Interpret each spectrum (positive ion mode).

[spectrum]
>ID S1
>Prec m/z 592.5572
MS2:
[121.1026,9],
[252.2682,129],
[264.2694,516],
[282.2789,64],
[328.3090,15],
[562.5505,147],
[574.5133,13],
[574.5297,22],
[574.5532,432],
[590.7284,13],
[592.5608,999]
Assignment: Mass differences fit H2O to 574.5532, CH2O to 562.5505. No formula scored well. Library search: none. RT = 7.3 min

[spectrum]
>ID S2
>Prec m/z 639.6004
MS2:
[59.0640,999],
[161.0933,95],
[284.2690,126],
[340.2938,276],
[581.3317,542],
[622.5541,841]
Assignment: Composition C42H80NaO2+; not identified further. Another ion of the same compound would help confirm this. RT = 9.0 min

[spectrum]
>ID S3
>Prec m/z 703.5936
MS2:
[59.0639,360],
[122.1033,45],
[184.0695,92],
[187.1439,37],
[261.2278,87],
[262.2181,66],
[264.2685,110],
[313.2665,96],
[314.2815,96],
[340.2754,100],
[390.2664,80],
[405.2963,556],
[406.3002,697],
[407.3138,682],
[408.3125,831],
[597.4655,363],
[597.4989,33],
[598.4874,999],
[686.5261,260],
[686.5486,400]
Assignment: Tentative composition C43H79N2O5+. Another ion of the same compound would help confirm this. RT = 8.0 min

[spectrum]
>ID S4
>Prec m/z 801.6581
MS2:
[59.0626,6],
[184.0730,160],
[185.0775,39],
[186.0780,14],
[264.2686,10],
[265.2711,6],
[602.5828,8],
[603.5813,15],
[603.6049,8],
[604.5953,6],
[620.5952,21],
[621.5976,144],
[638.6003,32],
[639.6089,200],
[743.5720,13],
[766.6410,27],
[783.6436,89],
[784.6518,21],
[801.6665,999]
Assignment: Mass differences fit C6H10O5 to 639.6089, C6H12O6 to 621.5976. No formula scored well. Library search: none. RT = 7.5 min

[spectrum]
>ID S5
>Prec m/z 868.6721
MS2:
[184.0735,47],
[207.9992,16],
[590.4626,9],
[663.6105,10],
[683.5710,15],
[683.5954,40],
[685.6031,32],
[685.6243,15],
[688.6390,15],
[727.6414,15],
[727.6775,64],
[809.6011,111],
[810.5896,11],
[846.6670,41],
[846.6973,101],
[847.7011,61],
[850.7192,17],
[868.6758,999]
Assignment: Mass differences fit C3H9N to 809.6011. Likely the lipid PC 40:0 (C48H96NO8P, [M+Na]+). Another ion of the same compound would help confirm this. RT = 8.7 min

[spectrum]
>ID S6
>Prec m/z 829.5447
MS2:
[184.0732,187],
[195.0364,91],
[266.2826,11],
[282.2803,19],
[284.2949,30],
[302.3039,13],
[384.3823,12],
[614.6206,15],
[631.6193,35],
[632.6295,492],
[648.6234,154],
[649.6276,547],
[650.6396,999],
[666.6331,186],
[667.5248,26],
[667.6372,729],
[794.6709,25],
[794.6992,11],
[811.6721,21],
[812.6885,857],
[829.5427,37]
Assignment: Tentative composition C47H83KO7P+. Another ion of the same compound would help confirm this. RT = 8.1 min

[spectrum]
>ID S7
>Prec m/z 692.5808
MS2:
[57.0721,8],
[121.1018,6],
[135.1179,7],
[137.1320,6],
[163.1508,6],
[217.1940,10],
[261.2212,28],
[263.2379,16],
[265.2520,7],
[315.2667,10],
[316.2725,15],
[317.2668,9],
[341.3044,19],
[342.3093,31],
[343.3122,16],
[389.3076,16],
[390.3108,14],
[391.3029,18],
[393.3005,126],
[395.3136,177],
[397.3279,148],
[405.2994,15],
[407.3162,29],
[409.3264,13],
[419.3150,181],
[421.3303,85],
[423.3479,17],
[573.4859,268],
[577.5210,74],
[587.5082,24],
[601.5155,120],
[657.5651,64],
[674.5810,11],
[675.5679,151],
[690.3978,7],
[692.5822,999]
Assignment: Tentative composition C42H78NO6+. RT = 8.5 min

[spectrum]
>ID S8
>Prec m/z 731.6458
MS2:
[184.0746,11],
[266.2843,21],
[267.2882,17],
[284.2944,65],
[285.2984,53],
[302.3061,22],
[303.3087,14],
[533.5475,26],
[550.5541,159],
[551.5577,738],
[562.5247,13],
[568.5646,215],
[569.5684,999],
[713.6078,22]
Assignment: Candidate ion formulas, none certain: C42H87N2O7+, score 0.30. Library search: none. RT = 7.0 min

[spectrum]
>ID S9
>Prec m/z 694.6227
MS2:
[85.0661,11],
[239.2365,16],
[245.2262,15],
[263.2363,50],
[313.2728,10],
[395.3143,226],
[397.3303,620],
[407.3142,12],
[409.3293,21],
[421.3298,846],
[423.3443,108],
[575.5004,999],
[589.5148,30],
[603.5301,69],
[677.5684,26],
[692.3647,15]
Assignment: Tentative composition C43H84NO5+. RT = 8.8 min

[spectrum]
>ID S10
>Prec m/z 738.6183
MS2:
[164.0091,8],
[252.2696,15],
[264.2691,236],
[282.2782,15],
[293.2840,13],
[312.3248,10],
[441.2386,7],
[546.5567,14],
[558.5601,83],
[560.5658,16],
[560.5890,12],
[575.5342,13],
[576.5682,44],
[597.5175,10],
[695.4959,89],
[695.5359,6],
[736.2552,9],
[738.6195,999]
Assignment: Mass differences fit C6H10O5 to 576.5682, C6H12O6 to 558.5601. Likely the lipid HexCer 38:1;O2 (C44H85NO8, [M+H-H2O]+). RT = 7.4 min

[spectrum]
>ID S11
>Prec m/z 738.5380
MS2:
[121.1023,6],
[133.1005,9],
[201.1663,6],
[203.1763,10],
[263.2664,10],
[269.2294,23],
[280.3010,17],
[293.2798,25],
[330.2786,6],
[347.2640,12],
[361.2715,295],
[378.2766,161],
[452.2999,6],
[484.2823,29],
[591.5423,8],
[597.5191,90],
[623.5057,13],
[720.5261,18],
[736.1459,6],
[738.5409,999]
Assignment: Composition C42H77NO7P+; not identified further. RT = 7.1 min

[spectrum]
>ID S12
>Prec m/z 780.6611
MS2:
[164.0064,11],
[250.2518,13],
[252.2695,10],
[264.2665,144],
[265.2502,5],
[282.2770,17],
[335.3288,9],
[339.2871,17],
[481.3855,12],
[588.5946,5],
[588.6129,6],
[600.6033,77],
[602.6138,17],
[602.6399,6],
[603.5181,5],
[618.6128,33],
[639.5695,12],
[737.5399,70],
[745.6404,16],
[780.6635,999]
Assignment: Mass differences fit C6H10O5 to 618.6128, C6H12O6 to 600.6033. No formula scored well. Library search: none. RT = 8.2 min

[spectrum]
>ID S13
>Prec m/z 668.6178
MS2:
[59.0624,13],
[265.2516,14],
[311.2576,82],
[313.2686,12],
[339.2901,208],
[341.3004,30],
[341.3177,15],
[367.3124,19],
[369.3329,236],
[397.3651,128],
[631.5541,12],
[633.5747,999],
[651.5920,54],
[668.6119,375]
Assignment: Composition C41H82NO5+; not identified further. RT = 9.0 min

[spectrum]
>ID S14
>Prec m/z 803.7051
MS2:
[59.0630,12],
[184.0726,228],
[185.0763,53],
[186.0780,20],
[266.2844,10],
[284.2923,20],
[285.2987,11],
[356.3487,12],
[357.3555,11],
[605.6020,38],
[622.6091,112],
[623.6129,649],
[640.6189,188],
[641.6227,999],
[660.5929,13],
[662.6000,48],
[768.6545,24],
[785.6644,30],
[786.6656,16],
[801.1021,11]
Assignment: Likely the lipid HexCer 40:0;O2 (C46H91NO8, [M+NH4]+). A better scan would help confirm this. RT = 8.0 min

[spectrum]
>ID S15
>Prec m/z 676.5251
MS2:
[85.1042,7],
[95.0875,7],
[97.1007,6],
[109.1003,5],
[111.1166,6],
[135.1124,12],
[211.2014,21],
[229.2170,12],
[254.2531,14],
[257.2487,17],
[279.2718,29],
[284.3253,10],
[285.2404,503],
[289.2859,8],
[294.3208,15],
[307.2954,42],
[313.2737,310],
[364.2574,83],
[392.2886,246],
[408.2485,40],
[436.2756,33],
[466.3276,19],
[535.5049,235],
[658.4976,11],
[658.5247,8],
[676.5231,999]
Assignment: Composition C37H75NO7P+; not identified further. A better scan would help confirm this. RT = 7.1 min

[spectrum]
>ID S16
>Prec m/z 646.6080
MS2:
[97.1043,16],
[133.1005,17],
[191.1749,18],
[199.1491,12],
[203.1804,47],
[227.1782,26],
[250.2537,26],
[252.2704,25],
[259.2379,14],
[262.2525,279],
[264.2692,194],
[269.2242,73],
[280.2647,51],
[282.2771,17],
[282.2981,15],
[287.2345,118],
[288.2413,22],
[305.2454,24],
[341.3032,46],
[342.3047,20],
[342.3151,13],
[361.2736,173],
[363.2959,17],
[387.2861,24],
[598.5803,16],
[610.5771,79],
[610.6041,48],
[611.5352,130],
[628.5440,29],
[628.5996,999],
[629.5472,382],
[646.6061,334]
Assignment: Mass differences fit H2O to 628.5996. Ion C42H80NO3+, likely [M+H]+ of C42H79NO3; structure open. A better scan would help confirm this. RT = 8.2 min

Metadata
Species: Mus musculus
Sample metadata: material: Sciatic Nerve; method: positive ion mode; health: diabetic; genotype: db/db diabetic
Data set: Metabolomics Workbench ST000667 - GNPS - Diabetic Microvascular Plasma/Tissue Comparison
Tags: Metabolomics Workbench, ST000667, MS analysis
